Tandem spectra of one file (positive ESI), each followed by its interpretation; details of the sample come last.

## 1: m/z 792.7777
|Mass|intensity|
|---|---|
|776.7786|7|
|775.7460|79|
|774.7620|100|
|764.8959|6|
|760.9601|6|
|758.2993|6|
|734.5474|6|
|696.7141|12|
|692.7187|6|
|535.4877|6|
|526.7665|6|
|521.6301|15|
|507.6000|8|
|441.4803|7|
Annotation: Tentative composition C51H102NO4+. tR 29.2 min.

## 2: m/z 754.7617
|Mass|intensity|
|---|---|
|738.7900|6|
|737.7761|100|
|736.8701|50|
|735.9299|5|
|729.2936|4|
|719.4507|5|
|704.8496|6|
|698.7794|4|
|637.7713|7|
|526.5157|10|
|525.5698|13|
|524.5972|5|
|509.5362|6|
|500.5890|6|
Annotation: Tentative composition C48H100NO4+. This scan alone may not settle the call. tR 29.3 min.

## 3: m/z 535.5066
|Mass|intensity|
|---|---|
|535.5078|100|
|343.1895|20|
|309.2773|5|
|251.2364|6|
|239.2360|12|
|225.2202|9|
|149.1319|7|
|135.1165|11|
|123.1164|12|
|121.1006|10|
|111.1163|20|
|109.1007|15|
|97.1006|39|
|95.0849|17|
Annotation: Low-mass fragments fit 149.1319 C11H17+, 135.1165 C10H15+, 123.1164 C9H15+, 121.1006 C9H13+, 111.1163 C8H15+, 109.1007 C8H13+, 97.1006 C7H13+, 95.0849 C7H11+. No formula scored well. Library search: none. tR 29.4 min.

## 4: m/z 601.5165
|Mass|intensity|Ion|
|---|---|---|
|601.5154|100|C39H69O4+ precursor|
|265.2519|21|C18H33O+|
|263.2364|28|C18H31O+|
|163.1478|15|C12H19+|
|149.1321|23|C11H17+|
|137.1322|16|C10H17+|
|135.1165|40|C10H15+|
|123.1165|31|C9H15+|
|121.1008|42|C9H13+|
|109.1008|52|C8H13+|
|107.0851|19|C8H11+|
|97.1006|25|C7H13+|
|95.0850|77|C7H11+|
|93.0694|19|C7H9+|
Annotation: Tentative composition C39H69O4+. tR 28.0 min.

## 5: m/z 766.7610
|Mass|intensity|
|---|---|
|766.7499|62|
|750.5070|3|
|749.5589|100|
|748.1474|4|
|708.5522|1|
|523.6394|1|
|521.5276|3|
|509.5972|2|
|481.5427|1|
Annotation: Tentative composition C49H100NO4+. Much of the strong signal is not assigned to this ion. tR 28.9 min.

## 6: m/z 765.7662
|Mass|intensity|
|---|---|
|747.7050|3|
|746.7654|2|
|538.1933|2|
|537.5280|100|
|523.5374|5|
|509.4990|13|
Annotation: Tentative composition C50H101O4+. This scan alone may not settle the call. tR 29.9 min.

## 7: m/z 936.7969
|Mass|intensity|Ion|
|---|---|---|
|919.8234|100||
|919.0603|18||
|655.5855|9|C40H79O6+|
|651.5396|13|C39H73NO6+•|
|639.5396|14||
|637.5353|25|C39H73O6+|
|625.5421|17|C41H71NO3+•|
|623.5517|11||
|617.5724|22|C40H75NO3+•|
|615.5516|55|C37H75O6+|
|613.5598|39||
|603.5640|26||
|591.5364|54|C41H69NO+•|
|589.5673|83|C43H73+|
Annotation: Tentative composition C60H106NO6+. Likely class: Glycerolipids. tR 27.7 min.

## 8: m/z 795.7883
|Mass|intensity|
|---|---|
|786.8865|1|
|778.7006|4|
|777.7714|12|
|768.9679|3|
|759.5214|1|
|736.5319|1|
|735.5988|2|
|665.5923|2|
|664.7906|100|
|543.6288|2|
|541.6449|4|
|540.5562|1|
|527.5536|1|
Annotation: Tentative composition C50H103N2O4+. Another ion of the same compound would help confirm this. Much of the strong signal is not assigned to this ion. tR 29.2 min.

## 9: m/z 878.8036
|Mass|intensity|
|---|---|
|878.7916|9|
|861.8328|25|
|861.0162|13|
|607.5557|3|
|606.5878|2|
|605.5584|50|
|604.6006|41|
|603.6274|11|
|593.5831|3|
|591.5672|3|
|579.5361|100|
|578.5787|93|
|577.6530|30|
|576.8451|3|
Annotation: The ion is C55H106NO6+. The selected precursor is its M+2 isotope peak. tR 28.4 min.

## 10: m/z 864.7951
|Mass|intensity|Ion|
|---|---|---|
|847.8085|10||
|846.7885|6|C54H104NO5+ (loss of H2O)|
|605.6349|11||
|593.6119|28||
|591.5936|22||
|590.6432|5||
|579.6030|43|C39H79O2+|
|578.5055|9||
|577.5512|100|C38H73O3+|
|565.6000|24||
|564.5204|8||
|563.5691|56||
|551.5704|8||
|549.5629|7||
Annotation: The ion is C54H106NO6+. Likely class: Glycerolipids. This scan alone may not settle the call. tR 28.3 min.

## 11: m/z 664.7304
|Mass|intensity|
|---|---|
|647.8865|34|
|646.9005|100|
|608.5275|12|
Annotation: Reads as inorganic or metal-containing ion. tR 28.6 min.

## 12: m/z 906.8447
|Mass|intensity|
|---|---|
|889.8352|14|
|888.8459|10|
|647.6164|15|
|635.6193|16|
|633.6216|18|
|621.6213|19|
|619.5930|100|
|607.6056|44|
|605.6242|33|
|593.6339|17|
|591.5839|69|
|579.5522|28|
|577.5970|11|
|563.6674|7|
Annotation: Tentative composition C57H112NO6+. tR 29.4 min.

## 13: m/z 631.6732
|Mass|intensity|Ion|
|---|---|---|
|613.6635|8|C44H85+ (loss of H2O)|
|435.4539|9|C30H59O+ (loss of C14H28)|
|417.4448|5|C30H57+|
|267.2672|100|C18H35O+|
|249.2570|11|C18H33+|
|207.2101|5|C15H27+|
|151.1478|9|C11H19+|
|137.1321|19|C10H17+|
|125.1319|9|C9H17+|
|123.1164|36|C9H15+|
|111.1163|33|C8H15+|
|109.1007|60|C8H13+|
|97.1005|43|C7H13+|
|95.0849|78|C7H11+|
Annotation: Ion C44H87O+, likely [M+H]+ of C44H86O; structure open. tR 29.8 min.
Possible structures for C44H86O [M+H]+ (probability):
CCCCCCCCC=CCCCCCCCCCCCCC(O)CCCCCCCCCCCC=CCCCCCCCC (in silico): 0.08
CCCCCCCCC=CCCCCCCCCCCCCCC(=O)CCCCCCCCCCCCCCCCCCCC (in silico): 0.03
other: 0.89

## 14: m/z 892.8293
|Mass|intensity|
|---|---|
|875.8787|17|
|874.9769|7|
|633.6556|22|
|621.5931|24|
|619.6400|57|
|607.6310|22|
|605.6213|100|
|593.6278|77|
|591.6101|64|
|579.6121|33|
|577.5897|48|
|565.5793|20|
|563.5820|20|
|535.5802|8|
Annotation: Tentative composition C56H110NO6+. tR 29.2 min.

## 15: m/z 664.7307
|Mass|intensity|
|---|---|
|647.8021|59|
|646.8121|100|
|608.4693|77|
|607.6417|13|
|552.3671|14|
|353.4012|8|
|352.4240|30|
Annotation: Reads as inorganic or metal-containing ion. This scan alone may not settle the call. tR 29.3 min.

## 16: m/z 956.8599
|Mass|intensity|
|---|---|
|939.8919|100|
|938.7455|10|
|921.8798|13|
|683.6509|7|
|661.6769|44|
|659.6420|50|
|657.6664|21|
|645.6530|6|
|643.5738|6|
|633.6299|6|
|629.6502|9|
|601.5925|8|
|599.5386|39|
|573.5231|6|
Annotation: The ion is C61H114NO6+. This scan alone may not settle the call. tR 29.3 min.

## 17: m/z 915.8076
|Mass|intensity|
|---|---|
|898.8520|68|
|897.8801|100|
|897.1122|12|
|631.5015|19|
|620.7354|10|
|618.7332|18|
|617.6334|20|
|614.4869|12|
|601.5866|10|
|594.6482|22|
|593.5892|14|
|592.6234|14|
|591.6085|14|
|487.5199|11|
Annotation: Tentative composition C57H107N2O6+. Another ion of the same compound would help confirm this. tR 28.0 min.

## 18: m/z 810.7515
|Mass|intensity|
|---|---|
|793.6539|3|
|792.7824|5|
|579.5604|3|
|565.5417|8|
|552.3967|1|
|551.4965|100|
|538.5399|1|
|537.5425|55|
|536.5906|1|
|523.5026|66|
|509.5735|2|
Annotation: Tentative composition C50H100NO6+. Much of the strong signal is not assigned to this ion. tR 27.9 min.

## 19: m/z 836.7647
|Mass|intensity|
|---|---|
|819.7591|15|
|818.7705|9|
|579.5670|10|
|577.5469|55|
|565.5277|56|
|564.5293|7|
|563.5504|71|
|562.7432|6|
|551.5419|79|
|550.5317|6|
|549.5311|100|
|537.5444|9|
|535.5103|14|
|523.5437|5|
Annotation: The ion is C52H102NO6+. This scan alone may not settle the call. tR 27.8 min.

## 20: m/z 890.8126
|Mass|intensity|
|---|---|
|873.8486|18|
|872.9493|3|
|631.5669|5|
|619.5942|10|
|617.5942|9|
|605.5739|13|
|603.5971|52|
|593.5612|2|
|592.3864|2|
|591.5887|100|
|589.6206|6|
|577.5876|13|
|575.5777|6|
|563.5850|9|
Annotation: Tentative composition C56H108NO6+. This scan alone may not settle the call. tR 28.6 min.

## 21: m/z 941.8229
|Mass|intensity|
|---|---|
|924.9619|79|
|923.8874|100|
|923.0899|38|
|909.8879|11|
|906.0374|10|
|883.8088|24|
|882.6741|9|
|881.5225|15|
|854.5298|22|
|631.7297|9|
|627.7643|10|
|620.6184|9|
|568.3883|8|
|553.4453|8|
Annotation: Tentative composition C59H109N2O6+. Another ion of the same compound would help confirm this. tR 28.0 min.

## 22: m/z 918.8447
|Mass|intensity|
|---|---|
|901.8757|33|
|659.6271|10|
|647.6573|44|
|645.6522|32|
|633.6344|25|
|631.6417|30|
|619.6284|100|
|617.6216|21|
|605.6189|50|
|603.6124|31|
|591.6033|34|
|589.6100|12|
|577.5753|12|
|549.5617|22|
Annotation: Tentative composition C58H112NO6+. tR 29.3 min.

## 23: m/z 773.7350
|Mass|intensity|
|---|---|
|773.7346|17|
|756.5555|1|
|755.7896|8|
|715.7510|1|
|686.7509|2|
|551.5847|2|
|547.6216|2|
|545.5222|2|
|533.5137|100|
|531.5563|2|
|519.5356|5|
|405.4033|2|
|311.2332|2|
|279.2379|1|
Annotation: Tentative composition C51H97O4+. Another ion of the same compound would help confirm this. Much of the strong signal is not assigned to this ion. tR 28.5 min.

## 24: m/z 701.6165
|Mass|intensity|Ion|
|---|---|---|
|665.5972|3||
|401.3517|29|C26H45N2O+|
|384.3253|100|C26H42NO+|
|367.2988|3||
|355.2987|9|C25H39O+|
|145.1009|2||
|131.0851|3||
|117.0694|2||
|105.0694|3||
Annotation: Tentatively CCCCCCC(O)CCCCCCCCCCC(=O)NCc1cccc(CNC(=O)CCCCCCCCCCC(O)CCCCCC)c1 or a related isomer (C44H80N2O4, [M+H]+). Likely class: Fatty Acyls. tR 30.0 min.
Possible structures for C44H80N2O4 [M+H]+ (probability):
CCCCCCC(O)CCCCCCCCCCC(=O)NCc1cccc(CNC(=O)CCCCCCCCCCC(O)CCCCCC)c1: 0.53
other: 0.47

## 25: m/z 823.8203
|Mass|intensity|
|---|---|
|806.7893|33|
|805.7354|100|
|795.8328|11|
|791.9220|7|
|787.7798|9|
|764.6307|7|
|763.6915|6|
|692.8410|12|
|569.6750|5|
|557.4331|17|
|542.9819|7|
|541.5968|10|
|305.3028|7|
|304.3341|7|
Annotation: Tentative composition C52H107N2O4+. This scan alone may not settle the call. tR 30.0 min.

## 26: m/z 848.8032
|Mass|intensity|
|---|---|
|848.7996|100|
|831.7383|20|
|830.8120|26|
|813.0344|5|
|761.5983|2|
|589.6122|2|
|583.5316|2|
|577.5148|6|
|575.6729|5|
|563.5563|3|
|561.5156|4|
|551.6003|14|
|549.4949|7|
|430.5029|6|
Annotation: Tentative composition C54H106NO5+. This scan alone may not settle the call. tR 29.1 min.

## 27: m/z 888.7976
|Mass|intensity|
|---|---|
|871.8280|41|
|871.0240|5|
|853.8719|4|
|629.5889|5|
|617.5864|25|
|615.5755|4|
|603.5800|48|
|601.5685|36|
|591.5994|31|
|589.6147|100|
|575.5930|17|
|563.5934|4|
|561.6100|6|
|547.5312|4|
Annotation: Tentative composition C56H106NO6+. tR 28.1 min.

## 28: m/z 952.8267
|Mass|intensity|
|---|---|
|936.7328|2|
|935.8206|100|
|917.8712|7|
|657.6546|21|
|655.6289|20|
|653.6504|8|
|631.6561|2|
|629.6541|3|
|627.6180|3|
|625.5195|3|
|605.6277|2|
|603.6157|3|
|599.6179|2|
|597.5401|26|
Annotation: Tentative composition C61H110NO6+. Much of the strong signal is not assigned to this ion. tR 28.1 min.

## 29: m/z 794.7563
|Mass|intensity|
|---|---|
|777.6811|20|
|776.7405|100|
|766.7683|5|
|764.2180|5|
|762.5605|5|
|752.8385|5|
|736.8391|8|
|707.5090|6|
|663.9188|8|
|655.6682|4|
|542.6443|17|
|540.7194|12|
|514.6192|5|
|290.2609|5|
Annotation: Tentative composition C50H100NO5+. tR 28.4 min.

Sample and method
Source given for the study: soil microbial community
Acquired on: LTQ Orbitrap Velos Pro
Treatment: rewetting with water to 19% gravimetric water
Method: LC-MS/MS positive mode, reversed-phase lipidomics
Time: 20 min after wet-up
Material: arid grassland soil
Title: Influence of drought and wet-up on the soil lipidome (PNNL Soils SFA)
